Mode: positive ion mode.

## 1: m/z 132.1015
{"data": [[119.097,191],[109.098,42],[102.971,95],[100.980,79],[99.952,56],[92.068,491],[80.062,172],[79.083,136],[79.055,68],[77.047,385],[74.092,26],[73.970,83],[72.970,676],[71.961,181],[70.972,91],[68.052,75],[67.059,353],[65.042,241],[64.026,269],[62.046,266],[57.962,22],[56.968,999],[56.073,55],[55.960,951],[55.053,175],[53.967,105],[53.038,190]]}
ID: Best ion formula, uncertain: C6H14NO2+. A better scan would help confirm this. Some main peaks are unassigned, so the spectrum may be mixed. tR 0.3 min.

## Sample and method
Source given for the study: Marine sponges, algae and tunicates
Study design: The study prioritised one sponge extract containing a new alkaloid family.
Extract: n-BuOH partition of EtOH extract
Material: marine sponge n-BuOH extract
Method: UPLC-QTOF MS/MS, Agilent 6545
Study: Marine Specimens Lab
